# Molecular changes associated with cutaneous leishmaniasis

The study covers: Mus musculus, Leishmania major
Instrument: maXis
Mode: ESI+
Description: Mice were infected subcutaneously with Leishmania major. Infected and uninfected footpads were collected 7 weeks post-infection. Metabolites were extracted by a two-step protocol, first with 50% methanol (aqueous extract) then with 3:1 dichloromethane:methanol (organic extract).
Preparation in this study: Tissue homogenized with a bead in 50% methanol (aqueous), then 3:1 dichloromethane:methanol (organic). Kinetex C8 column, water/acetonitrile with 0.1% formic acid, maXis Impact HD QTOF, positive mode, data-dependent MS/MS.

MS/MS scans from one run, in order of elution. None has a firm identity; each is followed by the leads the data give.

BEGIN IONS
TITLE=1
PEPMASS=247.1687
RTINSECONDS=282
76.936 54
83.063 79
83.933 59
94.946 49
97.076 79 C5H9N2+ loss of C7H10N4
124.089 999 C6H10N3+ loss of C6H9N3
148.087 279 C8H10N3+ loss of C4H9N3
165.114 72 C8H13N4+ loss of C4H6N2
182.968 61
186.983 51
206.139 51 C10H16N5+ loss of C2H3N
247.171 156
END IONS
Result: Ion formula probably C12H19N6+. (p = 0.74)

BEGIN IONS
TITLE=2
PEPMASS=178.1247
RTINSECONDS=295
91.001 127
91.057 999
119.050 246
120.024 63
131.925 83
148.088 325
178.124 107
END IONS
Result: Ion formula probably C11H16NO+. A better scan would help confirm this. Much of the strong signal is not assigned to this ion.

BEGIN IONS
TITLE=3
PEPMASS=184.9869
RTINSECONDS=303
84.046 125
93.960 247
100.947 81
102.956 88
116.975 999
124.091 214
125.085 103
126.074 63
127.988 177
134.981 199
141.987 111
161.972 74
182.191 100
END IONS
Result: Likely inorganic or metal-containing ion. A better scan would help confirm this. (p = 0.68)

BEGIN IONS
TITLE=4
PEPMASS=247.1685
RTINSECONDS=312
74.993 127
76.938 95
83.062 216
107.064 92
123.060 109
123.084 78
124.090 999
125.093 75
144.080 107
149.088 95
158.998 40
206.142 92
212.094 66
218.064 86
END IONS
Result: Ion formula probably C12H19N6+. A better scan would help confirm this. Much of the strong signal is not assigned to this ion.

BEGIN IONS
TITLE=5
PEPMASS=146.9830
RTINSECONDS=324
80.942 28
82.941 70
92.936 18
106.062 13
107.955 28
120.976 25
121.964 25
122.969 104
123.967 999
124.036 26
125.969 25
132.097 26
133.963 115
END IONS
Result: Likely inorganic or metal-containing ion. (p = 0.80)

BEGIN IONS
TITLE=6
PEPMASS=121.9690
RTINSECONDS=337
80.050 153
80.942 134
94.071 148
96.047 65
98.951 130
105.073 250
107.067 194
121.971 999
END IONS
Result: Likely inorganic or metal-containing ion. A better scan would help confirm this. (p = 0.65)

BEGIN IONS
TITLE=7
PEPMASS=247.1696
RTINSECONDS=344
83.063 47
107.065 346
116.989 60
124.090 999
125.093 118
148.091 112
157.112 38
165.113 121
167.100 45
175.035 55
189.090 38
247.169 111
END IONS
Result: Ion formula probably C12H19N6+. A better scan would help confirm this. Much of the strong signal is not assigned to this ion.

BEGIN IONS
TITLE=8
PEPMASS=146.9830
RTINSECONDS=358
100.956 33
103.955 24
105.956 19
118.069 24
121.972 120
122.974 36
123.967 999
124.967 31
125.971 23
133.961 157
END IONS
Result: Likely inorganic or metal-containing ion. (p = 0.80)
